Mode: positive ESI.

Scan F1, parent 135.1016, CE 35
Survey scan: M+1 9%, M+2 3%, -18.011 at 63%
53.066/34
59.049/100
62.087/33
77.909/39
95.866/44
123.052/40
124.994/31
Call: C6H15O3+; most likely C6H14O3 as [M+H]+. No structure assigned. Much of the strong signal is not assigned to this ion. Retention time: 17.9 min.

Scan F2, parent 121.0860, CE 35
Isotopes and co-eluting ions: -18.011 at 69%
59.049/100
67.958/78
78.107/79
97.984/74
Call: C5H13O3+; most likely C5H12O3 as [M+H]+. No structure assigned. Much of the strong signal is not assigned to this ion. Retention time: 17.9 min.

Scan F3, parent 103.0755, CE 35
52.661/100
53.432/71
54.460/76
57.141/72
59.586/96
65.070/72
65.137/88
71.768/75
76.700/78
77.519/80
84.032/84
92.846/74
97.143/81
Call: Ion formula probably C5H11O2+. This scan alone may not settle the call. Much of the strong signal is not assigned to this ion. Retention time: 17.9 min.

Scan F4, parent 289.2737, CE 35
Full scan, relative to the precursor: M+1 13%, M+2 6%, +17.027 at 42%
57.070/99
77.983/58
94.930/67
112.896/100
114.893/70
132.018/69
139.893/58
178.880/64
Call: Ion formula probably C17H37O3+. This scan alone may not settle the call. Much of the strong signal is not assigned to this ion. Retention time: 17.9 min.

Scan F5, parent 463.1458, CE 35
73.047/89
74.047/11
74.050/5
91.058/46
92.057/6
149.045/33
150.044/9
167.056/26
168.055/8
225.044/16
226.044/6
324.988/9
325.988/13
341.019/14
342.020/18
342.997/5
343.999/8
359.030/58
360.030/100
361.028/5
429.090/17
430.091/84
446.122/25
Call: Likely siloxane background ion. Retention time: 17.9 min.

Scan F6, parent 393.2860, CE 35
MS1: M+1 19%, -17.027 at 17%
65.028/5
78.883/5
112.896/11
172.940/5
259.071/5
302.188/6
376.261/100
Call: Ion formula probably C21H37N4O3+. This scan alone may not settle the call. Retention time: 17.9 min.
Annotated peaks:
  m/z 376.261 C21H34N3O3+ loss of NH3

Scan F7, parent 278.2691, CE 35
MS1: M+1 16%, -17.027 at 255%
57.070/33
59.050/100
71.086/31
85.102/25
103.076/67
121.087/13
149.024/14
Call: [M+NH4]+ of C15H32O3; a weak lead is 1-[2-(2-methoxyethoxy)ethoxy]decane, CCCCCCCCCCOCCOCCOC or something close to it. Likely class: Organooxygen compounds. Retention time: 17.9 min.
Annotated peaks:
  m/z 57.070 C4H9+
  m/z 59.050 C3H7O+
  m/z 71.086 C5H11+
  m/z 85.102 C6H13+ loss of C9H23NO3
  m/z 103.076 C5H11O2+ loss of C10H25NO
  m/z 121.087 C5H13O3+ loss of C10H23N
Candidates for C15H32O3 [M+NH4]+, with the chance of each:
  1-[2-(2-methoxyethoxy)ethoxy]decane, CCCCCCCCCCOCCOCCOC (0.52)
  2-(1-decoxypropan-2-yloxy)ethanol, CCCCCCCCCCOCC(C)OCCO (0.04)
  something else (0.44)

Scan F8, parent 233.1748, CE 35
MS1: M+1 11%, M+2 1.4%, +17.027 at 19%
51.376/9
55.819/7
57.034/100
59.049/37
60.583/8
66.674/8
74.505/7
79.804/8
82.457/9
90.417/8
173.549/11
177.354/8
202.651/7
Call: Composition C12H25O4+; not identified further. Retention time: 17.9 min.
Annotated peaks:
  m/z 57.034 C3H5O+ loss of C9H20O3
  m/z 59.049 C3H7O+ loss of C9H18O3

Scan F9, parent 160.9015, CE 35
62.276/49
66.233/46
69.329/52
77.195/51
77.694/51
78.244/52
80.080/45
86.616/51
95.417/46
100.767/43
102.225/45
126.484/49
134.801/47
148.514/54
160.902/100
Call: Likely inorganic or metal-containing ion. This scan alone may not settle the call. Retention time: 18.0 min.

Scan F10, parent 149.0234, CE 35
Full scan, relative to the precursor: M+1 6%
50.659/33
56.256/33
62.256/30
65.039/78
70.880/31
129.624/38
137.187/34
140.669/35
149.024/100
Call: Composition C8H5O3+; not identified further. This scan alone may not settle the call. Much of the strong signal is not assigned to this ion. Retention time: 18.0 min.

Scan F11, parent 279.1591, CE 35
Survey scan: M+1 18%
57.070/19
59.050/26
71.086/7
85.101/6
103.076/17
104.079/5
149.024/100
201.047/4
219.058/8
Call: C16H23O4+; most likely C16H22O4 as [M+H]+. No structure assigned. Retention time: 18.0 min.
Annotated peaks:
  m/z 57.070 C4H9+
  m/z 59.050 C3H7O+
  m/z 71.086 C5H11+
  m/z 85.101 C6H13+ loss of C10H10O4
  m/z 103.076 C5H11O2+ loss of C11H12O2
  m/z 149.024 C8H5O3+ loss of C8H18O
Candidates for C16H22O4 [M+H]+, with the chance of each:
  Dibutyl phthalate, CCCCOC(=O)c1ccccc1C(=O)OCCCC (0.30)
  Octyl hydrogen phthalate, CCCCCCCCOC(=O)c1ccccc1C(=O)O (0.08)
  Diisobutyl phthalate, CC(C)COC(=O)c1ccccc1C(=O)OCC(C)C (0.06)
  something else (0.56)

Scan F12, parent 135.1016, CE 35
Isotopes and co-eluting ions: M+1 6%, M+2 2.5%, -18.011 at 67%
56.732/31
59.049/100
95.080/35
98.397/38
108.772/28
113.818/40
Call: Composition C6H15O3+; not identified further. This scan alone may not settle the call. Much of the strong signal is not assigned to this ion. Retention time: 18.0 min.

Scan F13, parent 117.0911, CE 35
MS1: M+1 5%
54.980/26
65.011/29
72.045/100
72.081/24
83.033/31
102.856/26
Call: C6H13O2+; most likely C6H12O2 as [M+H]+. No structure assigned. Much of the strong signal is not assigned to this ion. Retention time: 18.0 min.

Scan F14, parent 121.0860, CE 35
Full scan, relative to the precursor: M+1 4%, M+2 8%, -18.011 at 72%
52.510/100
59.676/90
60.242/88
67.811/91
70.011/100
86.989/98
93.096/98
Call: C5H13O3+; most likely C5H12O3 as [M+H]+. No structure assigned. Much of the strong signal is not assigned to this ion. Retention time: 18.0 min.

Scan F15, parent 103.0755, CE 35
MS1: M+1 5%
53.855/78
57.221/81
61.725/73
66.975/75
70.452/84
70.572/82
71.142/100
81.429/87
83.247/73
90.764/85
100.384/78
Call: Ion formula probably C5H11O2+. This scan alone may not settle the call. Much of the strong signal is not assigned to this ion. Retention time: 18.0 min.

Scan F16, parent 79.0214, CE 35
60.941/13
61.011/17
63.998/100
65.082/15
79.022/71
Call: C2H7OS+; most likely C2H6OS as [M+H]+. No structure assigned. Retention time: 18.0 min.
Annotated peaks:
  m/z 61.011 C2H5S+ loss of H2O
  m/z 79.022 precursor
Candidates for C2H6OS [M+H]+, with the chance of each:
  Dimethyl sulfoxide, C[S+](C)[O-] (0.21)
  2-Mercaptoethanol, OCCS (0.04)
  something else (0.75)

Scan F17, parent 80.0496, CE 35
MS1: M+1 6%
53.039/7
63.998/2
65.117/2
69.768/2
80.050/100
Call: Composition C5H6N+; not identified further. May be an in-source fragment. Retention time: 18.0 min.
Annotated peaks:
  m/z 53.039 C4H5+ loss of HCN
  m/z 80.050 precursor

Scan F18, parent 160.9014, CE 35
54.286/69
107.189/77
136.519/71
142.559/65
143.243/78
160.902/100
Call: Likely inorganic or metal-containing ion. This scan alone may not settle the call. Retention time: 18.0 min.

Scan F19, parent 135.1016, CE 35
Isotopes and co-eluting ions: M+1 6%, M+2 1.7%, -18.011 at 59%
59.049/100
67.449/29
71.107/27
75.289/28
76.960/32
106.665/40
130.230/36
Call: Composition C6H15O3+; not identified further. This scan alone may not settle the call. Much of the strong signal is not assigned to this ion. Retention time: 18.1 min.

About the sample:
Organism: Vibrio cholerae
Instrument: Thermo Fusion Orbitrap
Sample: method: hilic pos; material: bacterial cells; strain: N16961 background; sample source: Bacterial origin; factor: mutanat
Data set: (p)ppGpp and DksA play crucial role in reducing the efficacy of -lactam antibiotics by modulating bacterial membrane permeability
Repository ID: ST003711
